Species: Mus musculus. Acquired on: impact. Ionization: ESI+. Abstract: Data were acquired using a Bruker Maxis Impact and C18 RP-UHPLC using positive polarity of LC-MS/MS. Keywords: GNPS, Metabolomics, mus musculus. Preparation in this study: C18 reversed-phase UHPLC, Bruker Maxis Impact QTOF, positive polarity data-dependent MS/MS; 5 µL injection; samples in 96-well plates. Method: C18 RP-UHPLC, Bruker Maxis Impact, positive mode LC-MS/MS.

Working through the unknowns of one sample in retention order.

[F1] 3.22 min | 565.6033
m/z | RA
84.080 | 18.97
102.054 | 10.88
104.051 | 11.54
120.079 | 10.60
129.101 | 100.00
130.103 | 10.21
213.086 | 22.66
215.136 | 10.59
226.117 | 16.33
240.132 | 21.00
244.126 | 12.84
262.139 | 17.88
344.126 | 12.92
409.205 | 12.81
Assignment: Small ions: 120.079 C8H10N+, 102.054 C4H8NO2+, 84.080 C5H10N+. Often a marker: 84.080 (lysine or pipecolate immonium); isomers are possible.

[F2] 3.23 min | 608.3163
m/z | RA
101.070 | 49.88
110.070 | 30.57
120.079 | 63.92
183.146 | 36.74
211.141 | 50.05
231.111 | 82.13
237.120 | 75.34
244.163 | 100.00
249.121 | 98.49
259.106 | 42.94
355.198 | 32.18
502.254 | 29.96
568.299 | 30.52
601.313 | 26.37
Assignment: Small ions: 101.070 C4H9N2O+.

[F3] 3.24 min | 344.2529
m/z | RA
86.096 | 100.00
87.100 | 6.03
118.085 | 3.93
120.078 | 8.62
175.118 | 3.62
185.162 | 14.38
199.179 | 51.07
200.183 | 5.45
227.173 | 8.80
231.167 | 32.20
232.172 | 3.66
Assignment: Tentatively Leu-Ile-Val, CCC(C)C(NC(=O)C(N)CC(C)C)C(=O)NC(C(=O)O)C(C)C or a related isomer (C17H33N3O4, [M+H]+).
Structure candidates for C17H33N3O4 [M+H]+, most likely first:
  Ile-Ile-Val, CCC(C)C(N)C(=O)NC(C(=O)NC(C(=O)O)C(C)C)C(C)CC, p=0.18
  Leu-Ile-Val, CCC(C)C(NC(=O)C(N)CC(C)C)C(=O)NC(C(=O)O)C(C)C, p=0.07
  Ile-Leu-Val, CCC(C)C(N)C(=O)NC(CC(C)C)C(=O)NC(C(=O)O)C(C)C, p=0.07
  Leu-Leu-Val, CC(C)CC(N)C(=O)NC(CC(C)C)C(=O)NC(C(=O)O)C(C)C, p=0.05
  not listed, p=0.63

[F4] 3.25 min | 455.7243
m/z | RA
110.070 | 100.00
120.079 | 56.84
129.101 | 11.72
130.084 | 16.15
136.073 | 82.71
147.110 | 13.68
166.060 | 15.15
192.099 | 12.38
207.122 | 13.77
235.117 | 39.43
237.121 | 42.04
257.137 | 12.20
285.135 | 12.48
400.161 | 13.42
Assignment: Small ions: 120.079 C8H10N+. Often a marker: 120.079 (phenylalanine immonium); isomers are possible.

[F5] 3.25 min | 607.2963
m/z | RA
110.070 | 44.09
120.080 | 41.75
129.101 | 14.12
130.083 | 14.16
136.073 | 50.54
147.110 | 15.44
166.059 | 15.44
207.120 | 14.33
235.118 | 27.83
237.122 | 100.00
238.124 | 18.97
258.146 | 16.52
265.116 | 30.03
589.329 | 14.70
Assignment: Small ions: 120.080 C8H10N+. Often a marker: 120.080 (phenylalanine immonium); isomers are possible.

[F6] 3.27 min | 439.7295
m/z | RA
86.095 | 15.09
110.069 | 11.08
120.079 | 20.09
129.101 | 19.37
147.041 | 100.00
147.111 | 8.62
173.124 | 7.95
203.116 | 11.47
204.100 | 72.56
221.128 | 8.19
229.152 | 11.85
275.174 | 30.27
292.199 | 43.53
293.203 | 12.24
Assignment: Small ions: 147.111 C6H15N2O2+, 86.095 C5H12N+. Often a marker: 86.095 (leucine or isoleucine immonium); isomers are possible.

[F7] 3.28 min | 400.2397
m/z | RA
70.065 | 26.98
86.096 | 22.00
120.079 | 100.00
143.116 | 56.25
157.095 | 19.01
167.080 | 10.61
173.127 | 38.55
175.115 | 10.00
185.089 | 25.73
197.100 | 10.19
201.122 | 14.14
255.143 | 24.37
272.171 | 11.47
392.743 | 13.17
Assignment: Small ions: 86.096 C5H12N+, 70.065 C4H8N+. Often a marker: 86.096 (leucine or isoleucine immonium), 70.065 (proline immonium); isomers are possible.

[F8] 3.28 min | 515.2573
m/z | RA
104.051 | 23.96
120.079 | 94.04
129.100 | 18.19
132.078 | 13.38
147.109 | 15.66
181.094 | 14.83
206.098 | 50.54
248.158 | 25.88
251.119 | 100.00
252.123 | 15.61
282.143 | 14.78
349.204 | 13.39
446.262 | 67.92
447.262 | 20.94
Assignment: Unassigned.
